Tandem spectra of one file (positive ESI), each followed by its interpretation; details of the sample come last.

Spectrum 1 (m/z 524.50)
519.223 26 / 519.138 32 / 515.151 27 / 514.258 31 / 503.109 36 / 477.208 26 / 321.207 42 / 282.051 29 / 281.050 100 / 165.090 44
Reads as siloxane background ion. A better scan would help confirm this. Estimated probability 0.93. Retention time: 721 s.

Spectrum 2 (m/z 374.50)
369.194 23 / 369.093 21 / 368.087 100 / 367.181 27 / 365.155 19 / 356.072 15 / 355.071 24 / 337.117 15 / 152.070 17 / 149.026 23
Reads as siloxane background ion. A better scan would help confirm this. Estimated probability 0.93. Retention time: 721 s.

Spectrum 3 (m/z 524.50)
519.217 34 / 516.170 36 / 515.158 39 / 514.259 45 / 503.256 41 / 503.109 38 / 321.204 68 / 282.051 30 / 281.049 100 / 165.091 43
Reads as siloxane background ion. A better scan would help confirm this. Estimated probability 0.93. Retention time: 721 s.

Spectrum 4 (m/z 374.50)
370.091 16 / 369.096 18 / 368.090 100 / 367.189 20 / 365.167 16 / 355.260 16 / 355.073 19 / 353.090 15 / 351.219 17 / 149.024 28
Reads as siloxane background ion. A better scan would help confirm this. Estimated probability 0.93. Retention time: 722 s.

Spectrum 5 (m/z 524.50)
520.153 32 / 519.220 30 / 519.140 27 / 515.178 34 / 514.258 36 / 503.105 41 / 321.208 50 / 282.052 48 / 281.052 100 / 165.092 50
Reads as siloxane background ion. A better scan would help confirm this. Estimated probability 0.93. Retention time: 722 s.

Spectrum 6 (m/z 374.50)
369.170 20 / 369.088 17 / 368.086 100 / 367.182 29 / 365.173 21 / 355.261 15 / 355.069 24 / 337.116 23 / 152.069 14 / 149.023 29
Reads as siloxane background ion. A better scan would help confirm this. Estimated probability 0.93. Retention time: 723 s.

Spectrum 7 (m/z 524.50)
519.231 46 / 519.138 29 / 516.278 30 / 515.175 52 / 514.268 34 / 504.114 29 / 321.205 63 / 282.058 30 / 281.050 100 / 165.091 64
Reads as siloxane background ion. A better scan would help confirm this. Estimated probability 0.93. Retention time: 723 s.

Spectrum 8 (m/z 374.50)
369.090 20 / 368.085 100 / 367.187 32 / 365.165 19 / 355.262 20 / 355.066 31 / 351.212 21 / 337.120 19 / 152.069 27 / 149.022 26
Reads as siloxane background ion. A better scan would help confirm this. Estimated probability 0.93. Retention time: 723 s.

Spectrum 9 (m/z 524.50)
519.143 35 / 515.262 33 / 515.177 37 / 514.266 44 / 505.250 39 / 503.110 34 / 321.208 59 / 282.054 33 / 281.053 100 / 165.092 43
Reads as siloxane background ion. A better scan would help confirm this. Estimated probability 0.93. Retention time: 723 s.

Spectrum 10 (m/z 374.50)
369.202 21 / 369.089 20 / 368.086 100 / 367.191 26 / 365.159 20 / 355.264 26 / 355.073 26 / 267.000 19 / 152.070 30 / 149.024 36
Reads as siloxane background ion. A better scan would help confirm this. Estimated probability 0.93. Retention time: 724 s.

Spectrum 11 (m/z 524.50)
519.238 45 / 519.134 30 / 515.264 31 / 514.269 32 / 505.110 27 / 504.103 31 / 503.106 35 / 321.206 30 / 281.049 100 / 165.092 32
Reads as siloxane background ion. A better scan would help confirm this. Estimated probability 0.93. Retention time: 724 s.

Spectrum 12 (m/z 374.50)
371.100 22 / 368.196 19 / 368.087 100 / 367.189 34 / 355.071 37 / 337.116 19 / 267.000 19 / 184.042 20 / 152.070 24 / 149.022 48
Reads as siloxane background ion. A better scan would help confirm this. Estimated probability 0.93. Retention time: 725 s.

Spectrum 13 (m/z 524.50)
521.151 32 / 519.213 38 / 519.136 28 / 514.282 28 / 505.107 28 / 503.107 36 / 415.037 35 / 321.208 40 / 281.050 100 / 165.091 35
Reads as siloxane background ion. A better scan would help confirm this. Estimated probability 0.93. Retention time: 725 s.

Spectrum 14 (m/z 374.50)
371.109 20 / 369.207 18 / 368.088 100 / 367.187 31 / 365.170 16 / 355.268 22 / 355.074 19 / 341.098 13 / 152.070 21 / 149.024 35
Reads as siloxane background ion. A better scan would help confirm this. Estimated probability 0.93. Retention time: 725 s.

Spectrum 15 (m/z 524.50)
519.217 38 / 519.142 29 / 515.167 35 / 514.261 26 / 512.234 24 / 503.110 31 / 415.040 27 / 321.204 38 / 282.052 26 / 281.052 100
Reads as siloxane background ion. A better scan would help confirm this. Estimated probability 0.93. Retention time: 726 s.

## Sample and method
Organism: Homo sapiens
MS platform: TripleTOF 5600+
Study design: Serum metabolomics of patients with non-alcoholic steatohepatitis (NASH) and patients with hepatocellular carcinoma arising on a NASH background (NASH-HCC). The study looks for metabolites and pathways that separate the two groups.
This injection: material: serum; clinical group: NASH without carcinoma; method: SWATH positive mode
Data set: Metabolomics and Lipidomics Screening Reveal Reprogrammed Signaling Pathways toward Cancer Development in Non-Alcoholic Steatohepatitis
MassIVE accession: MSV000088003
